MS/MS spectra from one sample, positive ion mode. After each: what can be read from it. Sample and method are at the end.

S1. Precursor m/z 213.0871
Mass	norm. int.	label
70.0654	227	C4H8N+
72.0811	313	C4H10N+
72.9375	63
84.0445	130	C4H6NO+
88.0758	310	C4H10NO+
98.0601	70	C5H8NO+
100.1122	107
107.0858	80	C8H11+
114.0553	80	C5H8NO2+ (loss of C4H5NO2)
116.0708	387	C5H10NO2+ (loss of C4H3NO2)
125.0713	958	C6H9N2O+ (loss of C3H4O3)
128.0709	85	C6H10NO2+ (loss of C3H3NO2)
128.9511	122
136.0396	90	C7H6NO2+ (loss of C2H7NO2)
138.1028	68
142.0977	94
152.0709	89	C8H10NO2+ (loss of CH3NO2)
153.0663	264	C7H9N2O2+ (loss of C2H4O2)
154.0505	103	C7H8NO3+ (loss of C2H5NO)
166.0504	65	C8H8NO3+ (loss of CH5NO)
166.0862	129
168.0656	116	C8H10NO3+ (loss of CH3NO)
168.1135	102
182.0930	458
194.0821	237
195.0771	999	C9H11N2O3+ (loss of H2O)
196.0974	82
213.0874	215	C9H13N2O4+ (precursor)
Interpretation: Ion C9H13N2O4+, likely [M+H]+ of C9H12N2O4; structure open. (p = 0.90). Retention time: 0.4 min.
Candidates for C9H12N2O4 [M+H]+, with the chance of each: 0.12 O=C(O)CC1NC(=O)C2CCCN2C1=O | 0.88 other

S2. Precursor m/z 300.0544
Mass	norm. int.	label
84.0445	38
84.0810	56	C5H10N+
88.0394	246	C3H6NO2+
89.0598	108	C4H9O2+
133.0863	62
149.0060	146	C8H5OS+
154.0502	55	C7H8NO3+
178.0506	47	C9H8NO3+
195.0117	999	C9H7O3S+
196.0149	68
264.0501	34
282.0978	75
Interpretation: Ion C12H14NO6S+, likely [M+H]+ of C12H13NO6S; structure open. (p = 0.77). Retention time: 0.6 min.
Candidates for C12H13NO6S [M+H]+, with the chance of each: 0.27 NC(CSc1c(C=CC(=O)O)ccc(O)c1O)C(=O)O | 0.07 NC(CSC(=Cc1ccc(O)c(O)c1)C(=O)O)C(=O)O (in silico) | 0.66 other

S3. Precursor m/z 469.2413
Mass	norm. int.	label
84.0809	31
96.1247	31
110.0715	999	C5H8N3+
111.0750	47
132.1025	31
136.0874	116	C7H10N3+
164.0821	65	C8H10N3O+
173.0926	66	C7H13N2O3+
176.7880	32
181.1088	429	C8H13N4O+
182.1123	37
201.0872	58	C8H13N2O4+
209.1038	668	C9H13N4O2+
210.1074	52
218.2316	31
225.8209	31
320.1352	146	C14H18N5O4+
334.8941	35
338.1463	62	C14H20N5O5+
469.2401	110	C20H33N6O7+ (precursor)
Interpretation: Tentative composition C20H33N6O7+. (p = 0.61). Retention time: 0.6 min.

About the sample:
Sample origin: Homo sapiens
Instrument: Q Exactive
Preparation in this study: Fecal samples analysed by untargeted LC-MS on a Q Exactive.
Clinical group: inflammatory bowel disease
Material: feces
Study: IBD Stool Samples Metabolomics
